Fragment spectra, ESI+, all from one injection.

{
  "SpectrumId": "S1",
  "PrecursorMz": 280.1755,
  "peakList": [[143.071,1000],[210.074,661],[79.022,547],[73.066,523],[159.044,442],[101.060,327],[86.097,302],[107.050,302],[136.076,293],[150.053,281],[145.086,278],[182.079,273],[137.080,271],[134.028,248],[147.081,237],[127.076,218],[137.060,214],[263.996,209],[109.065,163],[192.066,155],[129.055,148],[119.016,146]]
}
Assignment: Tentative composition C12H26NO6+. This scan alone may not settle the call. Estimated probability 0.85. RT = 3.0 min.
Peak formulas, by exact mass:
147.081 C10H11O+
145.086 C7H13O3+
137.060 C8H9O2+
129.055 C6H9O3+
127.076 C7H11O2+
109.065 C7H9O+
107.050 C7H7O+
101.060 C5H9O2+
73.066 C4H9O+

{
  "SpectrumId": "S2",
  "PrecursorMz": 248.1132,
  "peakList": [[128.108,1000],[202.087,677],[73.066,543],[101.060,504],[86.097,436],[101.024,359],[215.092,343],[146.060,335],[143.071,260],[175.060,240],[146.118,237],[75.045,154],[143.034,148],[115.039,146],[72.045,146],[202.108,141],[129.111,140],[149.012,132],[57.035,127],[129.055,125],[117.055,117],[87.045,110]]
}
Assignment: Tentative composition C10H18NO6+. Estimated probability 0.72. RT = 3.0 min.
Peak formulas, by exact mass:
202.108 C9H16NO4+
175.060 C7H11O5+
146.118 C7H16NO2+
146.060 C9H8NO+
143.034 C6H7O4+
129.055 C6H9O3+
128.108 C7H14NO+
117.055 C5H9O3+
115.039 C5H7O3+
101.060 C5H9O2+
101.024 C4H5O3+
87.045 C4H7O2+
86.097 C5H12N+
75.045 C3H7O2+
73.066 C4H9O+
72.045 C3H6NO+
57.035 C3H5O+

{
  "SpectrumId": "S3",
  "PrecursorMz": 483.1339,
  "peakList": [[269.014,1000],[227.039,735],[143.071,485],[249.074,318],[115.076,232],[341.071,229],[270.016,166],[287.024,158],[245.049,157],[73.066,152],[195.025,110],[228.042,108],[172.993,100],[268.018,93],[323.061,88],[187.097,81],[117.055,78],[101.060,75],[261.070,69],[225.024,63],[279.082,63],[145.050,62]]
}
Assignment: Fragments with one fitting formula: 117.055 C5H9O3+, 73.066 C4H9O+. RT = 3.0 min

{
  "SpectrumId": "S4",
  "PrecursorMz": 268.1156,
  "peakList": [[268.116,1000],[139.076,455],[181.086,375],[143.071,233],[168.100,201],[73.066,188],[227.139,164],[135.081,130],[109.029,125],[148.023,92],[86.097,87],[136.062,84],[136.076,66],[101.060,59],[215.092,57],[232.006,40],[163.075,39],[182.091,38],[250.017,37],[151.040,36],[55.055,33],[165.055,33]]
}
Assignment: Fragments with one fitting formula: 101.060 C5H9O2+, 86.097 C5H12N+, 73.066 C4H9O+, 55.055 C4H7+. Commonly read as 86.097 (leucine or isoleucine immonium), though other structures fit. RT = 3.0 min

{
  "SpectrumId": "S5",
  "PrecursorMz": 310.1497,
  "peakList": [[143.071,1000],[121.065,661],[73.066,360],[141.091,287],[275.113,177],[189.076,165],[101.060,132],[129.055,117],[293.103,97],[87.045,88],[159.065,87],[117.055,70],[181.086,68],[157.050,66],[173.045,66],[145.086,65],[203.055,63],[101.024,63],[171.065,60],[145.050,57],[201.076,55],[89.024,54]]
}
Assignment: Neutral losses: H2O + NH3 to 275.113. Ranked ion formulas (unconfirmed): C12H24NO8+ (score 0.79, explains 86%). The first would be C12H20O8 as [M+NH4]+. Assuming C12H24NO8+: assigned ions: 275.113 C12H19O7+, 201.076 C9H13O5+, 189.076 C8H13O5+, 181.086 C10H13O3+, 159.065 C7H11O4+, 157.050 C7H9O4+, 145.086 C7H13O3+, 145.050 C6H9O4+, 141.091 C8H13O2+, 129.055 C6H9O3+, 121.065 C8H9O+, 117.055 C5H9O3+, 101.060 C5H9O2+, 101.024 C4H5O3+, 89.024 C3H5O3+, 87.045 C4H7O2+, 73.066 C4H9O+. RT = 3.1 min

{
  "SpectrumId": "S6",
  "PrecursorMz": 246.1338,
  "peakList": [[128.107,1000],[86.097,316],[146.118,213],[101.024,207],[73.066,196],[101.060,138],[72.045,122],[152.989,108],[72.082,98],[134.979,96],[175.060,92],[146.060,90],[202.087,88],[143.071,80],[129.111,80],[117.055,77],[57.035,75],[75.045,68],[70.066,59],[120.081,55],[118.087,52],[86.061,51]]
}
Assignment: Tentative composition C11H20NO5+. Estimated probability 0.57. RT = 3.0 min.
Peak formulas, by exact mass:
175.060 C7H11O5+
146.118 C7H16NO2+
146.060 C9H8NO+
128.107 C7H14NO+
120.081 C8H10N+
118.087 C5H12NO2+
117.055 C5H9O3+
101.060 C5H9O2+
101.024 C4H5O3+
86.097 C5H12N+
86.061 C4H8NO+
75.045 C3H7O2+
73.066 C4H9O+
72.082 C4H10N+
72.045 C3H6NO+
70.066 C4H8N+
57.035 C3H5O+

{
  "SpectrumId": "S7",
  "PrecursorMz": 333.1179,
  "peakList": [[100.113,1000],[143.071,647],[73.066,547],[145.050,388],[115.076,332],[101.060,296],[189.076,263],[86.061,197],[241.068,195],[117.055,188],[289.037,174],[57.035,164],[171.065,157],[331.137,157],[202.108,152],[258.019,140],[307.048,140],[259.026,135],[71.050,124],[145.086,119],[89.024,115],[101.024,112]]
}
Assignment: Tentative composition C14H21O9+. This scan alone may not settle the call. Estimated probability 0.78. RT = 3.0 min.
Peak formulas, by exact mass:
189.076 C8H13O5+
171.065 C8H11O4+
145.086 C7H13O3+
145.050 C6H9O4+
117.055 C5H9O3+
115.076 C6H11O2+
101.060 C5H9O2+
101.024 C4H5O3+
89.024 C3H5O3+
73.066 C4H9O+
71.050 C4H7O+
57.035 C3H5O+

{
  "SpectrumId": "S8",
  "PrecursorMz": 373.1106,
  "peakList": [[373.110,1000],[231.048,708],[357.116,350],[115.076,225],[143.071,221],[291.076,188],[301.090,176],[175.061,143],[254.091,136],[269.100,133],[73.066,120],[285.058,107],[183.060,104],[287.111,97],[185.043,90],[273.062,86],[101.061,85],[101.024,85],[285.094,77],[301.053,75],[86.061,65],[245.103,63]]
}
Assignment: Neutral losses: C3H2O3 to 287.111. Fragments with one fitting formula: 101.061 C5H9O2+, 101.024 C4H5O3+, 86.061 C4H8NO+, 73.066 C4H9O+. RT = 3.0 min

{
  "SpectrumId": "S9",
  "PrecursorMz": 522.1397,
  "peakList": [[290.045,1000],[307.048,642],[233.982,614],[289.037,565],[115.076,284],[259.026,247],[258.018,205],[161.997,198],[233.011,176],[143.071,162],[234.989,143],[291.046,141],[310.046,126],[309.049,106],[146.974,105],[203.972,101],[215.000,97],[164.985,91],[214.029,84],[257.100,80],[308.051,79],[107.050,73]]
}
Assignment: Unknown. RT = 3.0 min

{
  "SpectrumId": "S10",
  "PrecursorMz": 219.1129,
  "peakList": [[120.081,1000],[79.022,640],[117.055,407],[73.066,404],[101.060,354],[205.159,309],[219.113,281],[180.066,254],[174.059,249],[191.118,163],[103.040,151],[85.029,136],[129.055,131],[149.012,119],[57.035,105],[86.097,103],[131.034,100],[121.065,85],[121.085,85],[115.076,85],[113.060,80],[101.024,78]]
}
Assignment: C12H15N2O2+; most likely C12H14N2O2 as [M+H]+. No structure assigned. RT = 3.1 min

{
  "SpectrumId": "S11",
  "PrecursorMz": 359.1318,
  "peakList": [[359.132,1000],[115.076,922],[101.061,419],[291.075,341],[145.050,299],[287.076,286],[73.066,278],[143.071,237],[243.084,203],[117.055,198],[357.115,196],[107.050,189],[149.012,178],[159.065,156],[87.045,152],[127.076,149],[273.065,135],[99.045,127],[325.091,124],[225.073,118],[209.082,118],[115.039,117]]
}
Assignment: Fragments with one fitting formula: 117.055 C5H9O3+, 115.039 C5H7O3+, 101.061 C5H9O2+, 99.045 C5H7O2+, 87.045 C4H7O2+, 73.066 C4H9O+. RT = 3.0 min

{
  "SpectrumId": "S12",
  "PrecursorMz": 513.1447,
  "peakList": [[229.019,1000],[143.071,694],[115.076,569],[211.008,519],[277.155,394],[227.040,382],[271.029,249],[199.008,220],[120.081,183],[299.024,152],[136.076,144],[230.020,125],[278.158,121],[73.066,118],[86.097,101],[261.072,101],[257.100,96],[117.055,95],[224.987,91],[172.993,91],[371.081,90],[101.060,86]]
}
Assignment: Tentative composition C26H27Cl2N4O3+. Estimated probability 0.62. RT = 3.0 min.
Peak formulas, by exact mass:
277.155 C15H21N2O3+
227.040 C12H13Cl2+
211.008 C11H9Cl2+
199.008 C10H9Cl2+
172.993 C8H7Cl2+
136.076 C8H10NO+
120.081 C8H10N+
117.055 C5H9O3+
115.076 C6H11O2+
101.060 C5H9O2+
86.097 C5H12N+
73.066 C4H9O+

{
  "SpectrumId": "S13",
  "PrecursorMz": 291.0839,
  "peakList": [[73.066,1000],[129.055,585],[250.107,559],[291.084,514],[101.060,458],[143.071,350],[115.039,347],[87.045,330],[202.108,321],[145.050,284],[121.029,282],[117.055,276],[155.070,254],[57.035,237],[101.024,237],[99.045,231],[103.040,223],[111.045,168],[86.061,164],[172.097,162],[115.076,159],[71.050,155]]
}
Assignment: Tentative composition C13H16NaO6+. Another ion of the same compound would help confirm this. Estimated probability 0.70. RT = 3.0 min.
Peak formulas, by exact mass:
291.084 precursor
155.070 C8H11O3+
145.050 C6H9O4+
129.055 C6H9O3+
121.029 C7H5O2+
117.055 C5H9O3+
115.076 C6H11O2+
115.039 C5H7O3+
111.045 C6H7O2+
103.040 C4H7O3+
101.060 C5H9O2+
101.024 C4H5O3+
99.045 C5H7O2+
87.045 C4H7O2+
73.066 C4H9O+
71.050 C4H7O+
57.035 C3H5O+

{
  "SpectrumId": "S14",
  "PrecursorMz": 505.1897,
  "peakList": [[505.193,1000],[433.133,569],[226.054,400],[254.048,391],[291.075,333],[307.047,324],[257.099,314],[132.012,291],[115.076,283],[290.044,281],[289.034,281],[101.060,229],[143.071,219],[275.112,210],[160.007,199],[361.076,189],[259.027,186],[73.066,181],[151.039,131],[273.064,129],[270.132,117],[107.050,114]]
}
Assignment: Fragments with one fitting formula: 101.060 C5H9O2+, 73.066 C4H9O+. RT = 3.0 min

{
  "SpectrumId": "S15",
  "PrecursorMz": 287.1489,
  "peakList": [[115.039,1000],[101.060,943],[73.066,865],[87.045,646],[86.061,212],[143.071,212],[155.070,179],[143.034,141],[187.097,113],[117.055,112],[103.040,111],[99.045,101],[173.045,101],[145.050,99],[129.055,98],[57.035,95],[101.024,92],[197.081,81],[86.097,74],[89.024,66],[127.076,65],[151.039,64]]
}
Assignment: Tentative composition C14H23O6+. The call may need more than this one scan. Estimated probability 0.63. RT = 3.0 min.
Peak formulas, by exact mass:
197.081 C10H13O4+
187.097 C9H15O4+
173.045 C7H9O5+
155.070 C8H11O3+
151.039 C8H7O3+
145.050 C6H9O4+
143.034 C6H7O4+
129.055 C6H9O3+
127.076 C7H11O2+
117.055 C5H9O3+
115.039 C5H7O3+
103.040 C4H7O3+
101.060 C5H9O2+
101.024 C4H5O3+
99.045 C5H7O2+
89.024 C3H5O3+
87.045 C4H7O2+
73.066 C4H9O+
57.035 C3H5O+
Chance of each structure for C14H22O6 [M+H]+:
C=C(C)C(=O)OCCOCCOCCOC(=O)C(=C)C 35%
other 65%

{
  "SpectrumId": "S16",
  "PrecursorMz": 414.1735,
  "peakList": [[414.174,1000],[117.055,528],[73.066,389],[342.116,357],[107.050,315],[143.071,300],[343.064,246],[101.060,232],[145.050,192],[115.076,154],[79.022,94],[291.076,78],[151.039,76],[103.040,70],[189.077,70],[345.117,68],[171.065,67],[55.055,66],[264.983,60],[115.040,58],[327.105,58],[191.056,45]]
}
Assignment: Fragments with one fitting formula: 117.055 C5H9O3+, 115.040 C5H7O3+, 107.050 C7H7O+, 103.040 C4H7O3+, 101.060 C5H9O2+, 73.066 C4H9O+, 55.055 C4H7+. Ranked ion formulas (unconfirmed): C23H28NO4S+ (score 0.37, explains 83%); C17H29NNaO9+ (score 0.17, explains 83%). RT = 3.0 min

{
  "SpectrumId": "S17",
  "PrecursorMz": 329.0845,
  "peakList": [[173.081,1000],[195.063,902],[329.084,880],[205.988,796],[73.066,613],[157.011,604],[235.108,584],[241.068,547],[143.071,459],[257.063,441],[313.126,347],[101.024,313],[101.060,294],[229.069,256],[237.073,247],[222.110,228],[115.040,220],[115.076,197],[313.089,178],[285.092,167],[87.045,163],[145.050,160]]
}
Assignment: Fragments with one fitting formula: 115.040 C5H7O3+, 101.060 C5H9O2+, 101.024 C4H5O3+, 87.045 C4H7O2+, 73.066 C4H9O+. RT = 3.0 min

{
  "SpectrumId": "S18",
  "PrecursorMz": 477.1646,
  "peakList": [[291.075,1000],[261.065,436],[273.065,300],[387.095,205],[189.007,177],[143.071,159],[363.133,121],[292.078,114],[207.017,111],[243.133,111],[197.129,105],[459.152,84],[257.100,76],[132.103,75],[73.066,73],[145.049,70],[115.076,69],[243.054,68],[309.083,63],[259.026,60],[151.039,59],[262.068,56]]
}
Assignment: Fragments with one fitting formula: 132.103 C6H14NO2+, 115.076 C6H11O2+, 73.066 C4H9O+. Ranked ion formulas (unconfirmed): C19H30N2O10P+ (score 0.26, explains 100%). RT = 3.0 min

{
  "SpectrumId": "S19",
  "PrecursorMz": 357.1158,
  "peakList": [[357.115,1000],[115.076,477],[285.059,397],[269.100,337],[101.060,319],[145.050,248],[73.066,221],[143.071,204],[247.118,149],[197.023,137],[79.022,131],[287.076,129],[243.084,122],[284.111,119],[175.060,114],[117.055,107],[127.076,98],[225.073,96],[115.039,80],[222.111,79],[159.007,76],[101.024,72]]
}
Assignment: Neutral losses: C5H8O4 to 225.073. Fragments with one fitting formula: 117.055 C5H9O3+, 115.039 C5H7O3+, 101.060 C5H9O2+, 101.024 C4H5O3+, 73.066 C4H9O+. RT = 3.0 min

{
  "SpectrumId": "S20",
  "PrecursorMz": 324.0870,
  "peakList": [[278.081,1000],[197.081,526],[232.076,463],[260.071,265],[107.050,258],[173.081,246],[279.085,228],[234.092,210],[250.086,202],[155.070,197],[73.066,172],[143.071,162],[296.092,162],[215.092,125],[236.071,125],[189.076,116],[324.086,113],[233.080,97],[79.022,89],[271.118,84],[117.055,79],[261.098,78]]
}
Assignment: Neutral losses: CO to 296.092, CH2O2 to 278.081, C2H2O3 to 250.086. Fragments with one fitting formula: 117.055 C5H9O3+, 73.066 C4H9O+. Ranked ion formulas (unconfirmed): C15H15FNO6+ (score 0.43, explains 85%). RT = 2.9 min

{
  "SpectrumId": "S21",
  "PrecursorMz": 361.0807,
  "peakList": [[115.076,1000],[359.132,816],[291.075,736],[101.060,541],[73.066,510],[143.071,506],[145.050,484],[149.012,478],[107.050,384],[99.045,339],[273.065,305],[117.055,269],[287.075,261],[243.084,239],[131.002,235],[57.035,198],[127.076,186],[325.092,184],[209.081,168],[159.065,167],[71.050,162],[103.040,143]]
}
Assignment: Fragments with one fitting formula: 117.055 C5H9O3+, 103.040 C4H7O3+, 101.060 C5H9O2+, 99.045 C5H7O2+, 73.066 C4H9O+, 71.050 C4H7O+, 57.035 C3H5O+. RT = 3.0 min

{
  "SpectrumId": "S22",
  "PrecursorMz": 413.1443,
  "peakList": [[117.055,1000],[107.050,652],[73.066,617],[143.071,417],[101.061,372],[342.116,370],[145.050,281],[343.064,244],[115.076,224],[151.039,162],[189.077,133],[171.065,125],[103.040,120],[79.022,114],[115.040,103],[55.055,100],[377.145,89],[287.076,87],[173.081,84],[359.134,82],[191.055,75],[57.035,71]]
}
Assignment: Ranked ion formulas (unconfirmed): C19H25O10+ (score 0.70, explains 85%). The first would be C19H24O10 as [M+H]+. Assuming C19H25O10+: assigned ions: 359.134 C16H23O9+, 287.076 C12H15O8+, 191.055 C7H11O6+, 189.077 C8H13O5+, 173.081 C8H13O4+, 171.065 C8H11O4+, 151.039 C8H7O3+, 145.050 C6H9O4+, 117.055 C5H9O3+, 115.076 C6H11O2+, 115.040 C5H7O3+, 107.050 C7H7O+, 103.040 C4H7O3+, 101.061 C5H9O2+, 73.066 C4H9O+, 57.035 C3H5O+, 55.055 C4H7+. RT = 3.1 min

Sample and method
Species: Fusarium fujikuroi
Acquired on: Q Exactive
Study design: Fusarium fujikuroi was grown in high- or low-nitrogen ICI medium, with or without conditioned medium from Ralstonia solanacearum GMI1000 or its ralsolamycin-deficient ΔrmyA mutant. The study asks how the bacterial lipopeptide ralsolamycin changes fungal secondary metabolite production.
Sample: treatment: conditioned medium of R. solanacearum ΔrmyA mutant (no ralsolamycin); medium: high-nitrogen ICI medium (60 mM NH4NO3); material: culture extract
Dataset: Fusarium
